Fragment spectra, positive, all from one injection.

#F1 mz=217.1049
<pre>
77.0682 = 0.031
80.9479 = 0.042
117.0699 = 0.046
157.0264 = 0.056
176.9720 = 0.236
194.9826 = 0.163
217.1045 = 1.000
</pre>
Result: Likely inorganic or metal-containing ion. This scan alone may not settle the call. Estimated probability 0.78. Observed at 4.0 min.

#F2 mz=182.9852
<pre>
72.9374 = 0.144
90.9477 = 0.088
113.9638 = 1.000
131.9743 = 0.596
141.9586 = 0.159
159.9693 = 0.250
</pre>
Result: Likely inorganic or metal-containing ion. Estimated probability 0.80. Observed at 4.0 min.

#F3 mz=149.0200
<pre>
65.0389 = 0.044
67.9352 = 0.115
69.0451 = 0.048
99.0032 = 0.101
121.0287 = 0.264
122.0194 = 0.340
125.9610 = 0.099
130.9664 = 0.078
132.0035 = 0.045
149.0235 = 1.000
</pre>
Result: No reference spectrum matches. No confident formula. Low-mass fragments fit 65.0389 C5H5+. Observed at 4.1 min.

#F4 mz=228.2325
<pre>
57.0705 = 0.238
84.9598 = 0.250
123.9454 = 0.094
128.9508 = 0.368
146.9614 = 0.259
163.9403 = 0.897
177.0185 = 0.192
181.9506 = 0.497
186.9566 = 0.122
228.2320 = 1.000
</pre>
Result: Likely inorganic or metal-containing ion. Estimated probability 0.80. Observed at 4.1 min.

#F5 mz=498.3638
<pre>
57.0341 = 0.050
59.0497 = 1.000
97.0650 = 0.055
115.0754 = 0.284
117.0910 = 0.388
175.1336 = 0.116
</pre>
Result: Ion C24H52NO9+, likely [M+NH4]+ of C24H48O9; structure open. Likely class: Organooxygen compounds. Estimated probability 0.88. Observed at 4.1 min.
Fragment ions: 57.0341: C3H5O+; 59.0497: C3H7O+; 97.0650: C6H9O+; 115.0754: C6H11O2+; 117.0910: C6H13O2+; 175.1336: C9H19O3+

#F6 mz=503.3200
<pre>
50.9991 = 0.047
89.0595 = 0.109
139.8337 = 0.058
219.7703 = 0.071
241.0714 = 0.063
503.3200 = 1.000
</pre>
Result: The ion is C24H48NaO9+. Another ion of the same compound would help confirm this. Observed at 4.1 min.

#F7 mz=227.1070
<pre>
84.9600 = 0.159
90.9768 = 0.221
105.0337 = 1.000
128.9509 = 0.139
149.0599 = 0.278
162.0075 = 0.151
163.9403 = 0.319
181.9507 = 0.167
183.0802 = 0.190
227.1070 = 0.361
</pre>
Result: Best ion formula, uncertain: C15H15O2+. The call may need more than this one scan. Estimated probability 0.64. Observed at 4.2 min.
Structure candidates for C15H14O2 [M+H]+, most likely first: Pinosylvin methyl ether, COc1cc(O)cc(C=Cc2ccccc2)c1: 27%; other: 73%
Fragment ions: 105.0337: C7H5O+; 149.0599: C9H9O2+; 183.0802: C13H11O+; 227.1070: C15H15O2+ (precursor)

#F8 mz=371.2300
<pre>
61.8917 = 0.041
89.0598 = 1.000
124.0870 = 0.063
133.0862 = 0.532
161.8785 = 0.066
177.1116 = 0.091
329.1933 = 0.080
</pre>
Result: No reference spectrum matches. No confident formula. Low-mass fragments fit 133.0862 C6H13O3+, 124.0870 C6H10N3+, 89.0598 C4H9O2+. Observed at 4.2 min.

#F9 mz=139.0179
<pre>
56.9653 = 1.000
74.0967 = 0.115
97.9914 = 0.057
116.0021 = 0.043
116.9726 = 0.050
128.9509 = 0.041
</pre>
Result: Likely inorganic or metal-containing ion. Estimated probability 0.80. Observed at 4.2 min.

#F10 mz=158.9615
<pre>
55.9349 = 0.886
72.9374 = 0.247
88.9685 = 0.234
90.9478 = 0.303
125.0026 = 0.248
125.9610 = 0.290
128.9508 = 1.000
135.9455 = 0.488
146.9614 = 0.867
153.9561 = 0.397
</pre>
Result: Likely inorganic or metal-containing ion. Estimated probability 0.80. Observed at 4.2 min.

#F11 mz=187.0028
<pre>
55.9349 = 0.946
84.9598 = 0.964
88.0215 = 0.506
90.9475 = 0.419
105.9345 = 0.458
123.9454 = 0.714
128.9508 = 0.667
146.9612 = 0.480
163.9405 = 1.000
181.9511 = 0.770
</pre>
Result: Likely inorganic or metal-containing ion. Estimated probability 0.80. Observed at 4.2 min.

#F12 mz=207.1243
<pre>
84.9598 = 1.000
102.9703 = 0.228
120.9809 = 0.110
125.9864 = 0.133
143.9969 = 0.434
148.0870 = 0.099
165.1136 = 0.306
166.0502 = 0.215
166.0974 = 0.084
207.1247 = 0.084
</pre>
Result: Best ion formula, uncertain: C10H15N4O+. The call may need more than this one scan. Some main peaks are unassigned, so the spectrum may be mixed. Observed at 4.3 min.

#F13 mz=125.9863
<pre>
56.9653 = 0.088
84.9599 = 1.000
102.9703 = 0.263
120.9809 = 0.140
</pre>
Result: Reads as calcium adduct ion (CaC3H4NO2+). Estimated probability 0.65. Observed at 4.3 min.

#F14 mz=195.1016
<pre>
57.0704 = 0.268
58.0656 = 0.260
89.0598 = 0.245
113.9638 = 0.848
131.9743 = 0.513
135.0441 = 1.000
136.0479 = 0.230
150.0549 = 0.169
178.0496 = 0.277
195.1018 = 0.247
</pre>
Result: Best ion formula, uncertain: C11H15O3+. Observed at 4.3 min.

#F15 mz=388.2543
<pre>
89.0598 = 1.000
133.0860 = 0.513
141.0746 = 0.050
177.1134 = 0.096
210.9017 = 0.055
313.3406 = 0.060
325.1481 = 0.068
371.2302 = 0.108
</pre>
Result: Tentatively Octaethylene glycol, OCCOCCOCCOCCOCCOCCOCCOCCO (C16H34O9, [M+NH4]+). Likely class: Organooxygen compounds. Estimated probability 0.60. Observed at 4.3 min.
Structure candidates for C16H34O9 [M+NH4]+, most likely first: Octaethylene glycol, OCCOCCOCCOCCOCCOCCOCCOCCO: 60%; other: 40%
Fragment ions: 89.0598: C4H9O2+; 133.0860: C6H13O3+

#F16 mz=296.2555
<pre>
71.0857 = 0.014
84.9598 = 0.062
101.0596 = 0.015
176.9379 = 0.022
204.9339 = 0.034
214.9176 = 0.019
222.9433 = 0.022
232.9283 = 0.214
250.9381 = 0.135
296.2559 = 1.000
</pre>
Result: Likely inorganic or metal-containing ion. Estimated probability 0.80. Observed at 4.4 min.

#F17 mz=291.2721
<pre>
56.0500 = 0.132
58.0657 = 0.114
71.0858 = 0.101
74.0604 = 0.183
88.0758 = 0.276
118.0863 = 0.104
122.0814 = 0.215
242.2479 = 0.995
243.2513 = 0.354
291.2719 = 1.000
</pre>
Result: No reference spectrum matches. No confident formula. Low-mass fragments fit 88.0758 C4H10NO+, 74.0604 C3H8NO+, 71.0858 C5H11+, 58.0657 C3H8N+, 56.0500 C3H6N+. Observed at 4.4 min.

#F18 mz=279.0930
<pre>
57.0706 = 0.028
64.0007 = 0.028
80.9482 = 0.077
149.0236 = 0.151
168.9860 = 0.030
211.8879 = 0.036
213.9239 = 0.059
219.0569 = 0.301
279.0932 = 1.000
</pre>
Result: The ion is C18H16OP+. Observed at 4.4 min.

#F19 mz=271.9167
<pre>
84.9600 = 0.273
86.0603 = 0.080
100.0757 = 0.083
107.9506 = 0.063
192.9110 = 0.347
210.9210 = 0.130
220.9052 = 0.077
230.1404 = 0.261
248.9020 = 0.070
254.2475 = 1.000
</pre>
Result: Likely inorganic or metal-containing ion. Estimated probability 0.80. Observed at 4.4 min.

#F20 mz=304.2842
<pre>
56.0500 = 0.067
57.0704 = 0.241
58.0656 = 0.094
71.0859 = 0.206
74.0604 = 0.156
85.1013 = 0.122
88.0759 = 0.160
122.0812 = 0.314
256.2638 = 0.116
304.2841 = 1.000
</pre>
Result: Ion C17H38NO3+, likely [M+H]+ of C17H37NO3; structure open. Likely class: Organonitrogen compounds. Estimated probability 0.83. Observed at 4.5 min.
Structure candidates for C17H37NO3 [M+H]+, most likely first: N,N-bis(2-hydroxyethyl)tridecan-1-amine oxide, CCCCCCCCCCCCC[N+]([O-])(CCO)CCO: 49%; other: 51%
Fragment ions: 56.0500: C3H6N+; 57.0704: C4H9+; 58.0656: C3H8N+; 71.0859: C5H11+; 74.0604: C3H8NO+; 85.1013: C6H13+; 88.0759: C4H10NO+; 122.0812: C4H12NO3+; 256.2638: C16H34NO+; 304.2841: C17H38NO3+ (precursor)

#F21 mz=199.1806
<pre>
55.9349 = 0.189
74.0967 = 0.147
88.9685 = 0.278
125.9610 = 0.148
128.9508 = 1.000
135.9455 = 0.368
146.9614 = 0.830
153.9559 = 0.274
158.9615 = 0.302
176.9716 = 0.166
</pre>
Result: Likely inorganic or metal-containing ion. Estimated probability 0.80. Observed at 4.5 min.

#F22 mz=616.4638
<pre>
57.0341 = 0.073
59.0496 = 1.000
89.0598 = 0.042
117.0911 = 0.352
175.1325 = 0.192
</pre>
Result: [M+NH4]+ of C30H62O11, probably PPG (10), CC(O)COC(C)COC(C)COC(C)COC(C)COC(C)COC(C)COC(C)COC(C)COC(C)CO. Likely class: Organooxygen compounds. Estimated probability 0.81. Observed at 4.5 min.
Structure candidates for C30H62O11 [M+NH4]+, most likely first: PPG (10), CC(O)COC(C)COC(C)COC(C)COC(C)COC(C)COC(C)COC(C)COC(C)COC(C)CO: 81%; CC(O)COC(C)COC(C)COC(C)COC(C)COCC(C)OCC(C)OCC(C)OCC(C)OCC(C)O: 6%; other: 13%
Fragment ions: 57.0341: C3H5O+; 59.0496: C3H7O+; 89.0598: C4H9O2+ (*COC(C)CO); 117.0911: C6H13O2+; 175.1325: C9H19O3+

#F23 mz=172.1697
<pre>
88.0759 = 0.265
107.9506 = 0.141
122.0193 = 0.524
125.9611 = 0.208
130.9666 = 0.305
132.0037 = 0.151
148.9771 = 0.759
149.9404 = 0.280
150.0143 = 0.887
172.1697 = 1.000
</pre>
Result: Ion C10H22NO+, likely [M+H]+ of C10H21NO; structure open. Some main peaks are unassigned, so the spectrum may be mixed. Observed at 4.5 min.

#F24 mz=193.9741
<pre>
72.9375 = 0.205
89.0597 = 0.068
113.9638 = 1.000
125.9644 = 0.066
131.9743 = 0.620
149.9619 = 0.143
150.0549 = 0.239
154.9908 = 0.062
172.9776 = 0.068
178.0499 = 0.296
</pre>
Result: Likely inorganic or metal-containing ion. Estimated probability 0.80. Observed at 4.5 min.

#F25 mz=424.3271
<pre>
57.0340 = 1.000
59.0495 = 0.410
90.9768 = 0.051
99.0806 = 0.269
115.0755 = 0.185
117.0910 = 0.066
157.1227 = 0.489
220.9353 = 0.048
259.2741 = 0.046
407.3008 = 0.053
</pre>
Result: Tentatively C=CCOCC(C)OCC(C)OCC(C)OCC(C)OCC(C)OCC(C)O (C21H42O7, [M+NH4]+). Likely class: Organooxygen compounds. Estimated probability 0.60. Observed at 4.5 min.
Structure candidates for C21H42O7 [M+NH4]+, most likely first: C=CCOCC(C)OCC(C)OCC(C)OCC(C)OCC(C)OCC(C)O: 60%; C=CCOC(C)COC(C)COC(C)COC(C)COC(C)COC(C)CO (in silico): 3%; other: 37%
Fragment ions: 57.0340: C3H5O+; 59.0495: C3H7O+; 99.0806: C6H11O+; 115.0755: C6H11O2+; 117.0910: C6H13O2+; 157.1227: C9H17O2+; 407.3008: C21H43O7+

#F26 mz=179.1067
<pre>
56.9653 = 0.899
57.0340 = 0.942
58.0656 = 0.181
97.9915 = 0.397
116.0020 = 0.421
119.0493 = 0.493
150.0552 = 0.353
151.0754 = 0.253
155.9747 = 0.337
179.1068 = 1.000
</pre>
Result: Ion C11H15O2+, likely [M+H]+ of C11H14O2; structure open. Observed at 4.5 min.

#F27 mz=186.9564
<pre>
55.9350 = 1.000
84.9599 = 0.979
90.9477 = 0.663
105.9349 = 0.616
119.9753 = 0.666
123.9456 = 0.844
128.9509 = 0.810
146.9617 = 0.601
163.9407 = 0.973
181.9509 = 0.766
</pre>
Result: Likely inorganic or metal-containing ion. Estimated probability 0.80. Observed at 4.5 min.

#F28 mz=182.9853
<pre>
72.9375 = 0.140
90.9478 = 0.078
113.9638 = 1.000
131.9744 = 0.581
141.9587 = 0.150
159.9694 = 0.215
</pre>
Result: Likely inorganic or metal-containing ion. Estimated probability 0.80. Observed at 4.6 min.

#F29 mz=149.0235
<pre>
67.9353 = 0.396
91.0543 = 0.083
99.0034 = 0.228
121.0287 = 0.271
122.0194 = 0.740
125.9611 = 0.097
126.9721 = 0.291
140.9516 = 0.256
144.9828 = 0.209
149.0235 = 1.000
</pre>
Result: Best ion formula, uncertain: C8H5O3+. Observed at 4.6 min.

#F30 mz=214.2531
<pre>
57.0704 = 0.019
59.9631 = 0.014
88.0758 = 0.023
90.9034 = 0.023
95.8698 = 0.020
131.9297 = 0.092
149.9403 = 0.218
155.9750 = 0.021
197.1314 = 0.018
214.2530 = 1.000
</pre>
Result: Best ion formula, uncertain: C14H32N+. Observed at 4.6 min.

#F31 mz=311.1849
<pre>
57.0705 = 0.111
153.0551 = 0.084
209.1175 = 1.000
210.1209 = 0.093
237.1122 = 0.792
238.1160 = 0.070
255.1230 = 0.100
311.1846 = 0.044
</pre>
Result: Ion C17H27O5+, likely [M+H]+ of C17H26O5; structure open. Estimated probability 0.83. Observed at 4.6 min.
Fragment ions: 57.0705: C4H9+; 153.0551: C8H9O3+; 209.1175: C12H17O3+; 237.1122: C13H17O4+; 255.1230: C13H19O5+; 311.1846: C17H27O5+ (precursor)

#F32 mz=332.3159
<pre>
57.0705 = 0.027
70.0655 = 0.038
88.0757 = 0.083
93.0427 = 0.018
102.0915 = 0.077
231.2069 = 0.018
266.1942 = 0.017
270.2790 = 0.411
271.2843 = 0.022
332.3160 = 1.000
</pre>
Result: Ion C19H42NO3+, likely [M+H]+ of C19H41NO3; structure open. Likely class: Organonitrogen compounds. Estimated probability 0.90. Observed at 4.6 min.
Structure candidates for C19H41NO3 [M+H]+, most likely first: CCCCCCCCCCCCCN(CCO)CCOCCO (in silico): 20%; other: 80%
Fragment ions: 57.0705: C4H9+; 70.0655: C4H8N+; 88.0757: C4H10NO+; 102.0915: C5H12NO+; 270.2790: C17H36NO+; 332.3160: C19H42NO3+ (precursor)

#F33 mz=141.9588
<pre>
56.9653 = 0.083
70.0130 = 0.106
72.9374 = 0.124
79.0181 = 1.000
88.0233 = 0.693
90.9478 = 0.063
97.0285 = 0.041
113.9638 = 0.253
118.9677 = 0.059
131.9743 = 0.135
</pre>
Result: Likely inorganic or metal-containing ion. Estimated probability 0.80. Observed at 4.7 min.

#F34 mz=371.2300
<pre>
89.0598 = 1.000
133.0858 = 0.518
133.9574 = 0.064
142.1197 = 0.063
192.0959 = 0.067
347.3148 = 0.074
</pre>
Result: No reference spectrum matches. No confident formula. Low-mass fragments fit 133.0858 C6H13O3+, 89.0598 C4H9O2+. Observed at 4.7 min.

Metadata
Instrument: Q Exactive
Preparation in this study: DDA LC-MS/MS on Q Exactive; plasma (NIST SRM 1950) alone or spiked with PEG or swab extract.
Run type: standard
Material: polyethylene glycol
Method: DDA, Q Exactive
Data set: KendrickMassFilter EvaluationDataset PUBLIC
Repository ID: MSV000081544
